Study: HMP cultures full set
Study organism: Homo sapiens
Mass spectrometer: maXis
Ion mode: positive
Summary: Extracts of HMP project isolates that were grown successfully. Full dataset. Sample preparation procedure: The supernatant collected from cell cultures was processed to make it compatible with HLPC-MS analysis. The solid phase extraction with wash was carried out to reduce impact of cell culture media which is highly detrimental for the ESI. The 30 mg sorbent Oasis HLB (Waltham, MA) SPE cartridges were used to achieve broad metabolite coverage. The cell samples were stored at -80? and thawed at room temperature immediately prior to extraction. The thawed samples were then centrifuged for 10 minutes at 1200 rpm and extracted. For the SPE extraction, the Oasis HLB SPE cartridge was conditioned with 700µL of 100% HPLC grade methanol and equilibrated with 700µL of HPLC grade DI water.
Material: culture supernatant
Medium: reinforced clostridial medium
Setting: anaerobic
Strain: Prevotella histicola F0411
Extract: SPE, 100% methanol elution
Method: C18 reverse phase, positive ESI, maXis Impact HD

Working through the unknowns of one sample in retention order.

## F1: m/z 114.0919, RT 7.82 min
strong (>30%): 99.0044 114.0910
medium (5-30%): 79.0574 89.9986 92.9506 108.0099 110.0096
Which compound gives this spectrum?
Ion formula probably C6H12NO+.

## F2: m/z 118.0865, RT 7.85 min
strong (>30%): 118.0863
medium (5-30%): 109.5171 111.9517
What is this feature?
Ion formula probably C5H12NO2+. This scan alone may not settle the call.

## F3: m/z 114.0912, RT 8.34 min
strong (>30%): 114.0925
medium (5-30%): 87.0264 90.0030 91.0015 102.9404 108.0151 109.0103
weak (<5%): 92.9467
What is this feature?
Ion formula C6H12NO+; adduct and structure open.

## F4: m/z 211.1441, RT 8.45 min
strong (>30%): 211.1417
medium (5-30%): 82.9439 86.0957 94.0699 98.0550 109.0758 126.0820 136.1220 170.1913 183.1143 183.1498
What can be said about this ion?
Ion C11H19N2O2+, likely [M+H]+ of C11H18N2O2; structure open.

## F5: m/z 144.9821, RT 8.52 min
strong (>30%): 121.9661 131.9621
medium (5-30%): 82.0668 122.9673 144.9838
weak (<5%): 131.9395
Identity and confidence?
Ion formula probably C2H7ClO3P+. This scan alone may not settle the call. Much of the strong signal is not assigned to this ion.

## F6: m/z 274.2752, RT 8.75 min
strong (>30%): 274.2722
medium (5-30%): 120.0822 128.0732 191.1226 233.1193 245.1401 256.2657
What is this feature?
Ion formula probably C16H36NO2+. This scan alone may not settle the call.

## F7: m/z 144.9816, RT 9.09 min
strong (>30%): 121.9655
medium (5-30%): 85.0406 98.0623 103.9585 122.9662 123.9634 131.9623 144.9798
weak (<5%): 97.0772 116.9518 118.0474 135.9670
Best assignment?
Reads as inorganic or metal-containing ion.

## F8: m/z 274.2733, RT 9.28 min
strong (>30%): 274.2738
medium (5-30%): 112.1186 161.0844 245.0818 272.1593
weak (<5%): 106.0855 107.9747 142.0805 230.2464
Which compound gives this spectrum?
Ion formula probably C16H36NO2+.

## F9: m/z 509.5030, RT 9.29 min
strong (>30%): 254.2469 [C16H32NO+] 271.2745 [C16H35N2O+] 282.2808 299.3059 [C18H39N2O+] 509.5057 [C32H65N2O2+ (precursor)]
medium (5-30%): 226.2146 [C14H28NO+] 243.2448 253.2757 255.2525 281.2975 283.2818 300.3085 309.3355 310.3076 [C20H40NO+] 327.3429
weak (<5%): 95.0868 96.9217 268.2546 272.2813 345.1751 355.0519 507.3368
Best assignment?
Ion formula C32H65N2O2+; adduct and structure open. This scan alone may not settle the call.

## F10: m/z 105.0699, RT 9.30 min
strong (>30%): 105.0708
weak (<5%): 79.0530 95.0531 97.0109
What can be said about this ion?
Ion formula C8H9+; adduct and structure open. This scan alone may not settle the call.

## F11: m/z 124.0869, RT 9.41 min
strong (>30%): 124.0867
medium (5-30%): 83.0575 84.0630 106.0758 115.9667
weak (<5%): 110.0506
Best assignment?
Ion formula probably C6H10N3+.

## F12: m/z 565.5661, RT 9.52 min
strong (>30%): 281.2958 [C18H37N2+] 282.2791 [C18H36NO+] 299.3059 [C18H39N2O+] 309.3258 [C20H41N2+] 310.3114 [C20H40NO+] 327.3372 [C20H43N2O+] 565.5667 [C36H73N2O2+ (precursor)]
medium (5-30%): 283.2848 300.3072 311.3137 328.3374
weak (<5%): 312.3173
Which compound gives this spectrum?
Likely N-[2-(hexadecanoylamino)ethyl]octadecanamide, CCCCCCCCCCCCCCCCCC(=O)NCCNC(=O)CCCCCCCCCCCCCCC or a close isomer (C36H72N2O2, [M+H]+). Likely class: Fatty Acyls.
Structure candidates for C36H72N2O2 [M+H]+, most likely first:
- 0.73 N-[2-(hexadecanoylamino)ethyl]octadecanamide, CCCCCCCCCCCCCCCCCC(=O)NCCNC(=O)CCCCCCCCCCCCCCC
- 0.27 not listed

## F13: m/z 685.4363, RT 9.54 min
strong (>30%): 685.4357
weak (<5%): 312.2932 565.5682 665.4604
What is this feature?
Ion formula probably C42H63NaO4P+. This scan alone may not settle the call.

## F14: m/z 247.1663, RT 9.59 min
strong (>30%): 124.0863 [C6H10N3+]
medium (5-30%): 80.9429 125.0916 132.0035 145.0720 165.1139 [C8H13N4+] 186.1273 199.9054 237.8898 245.1223 247.1647 [C12H19N6+ (precursor)]
Identity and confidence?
Ion formula probably C12H19N6+. This scan alone may not settle the call.

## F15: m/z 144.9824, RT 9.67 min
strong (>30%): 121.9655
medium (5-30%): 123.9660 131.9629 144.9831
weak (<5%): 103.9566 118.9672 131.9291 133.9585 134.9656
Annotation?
Reads as inorganic or metal-containing ion.
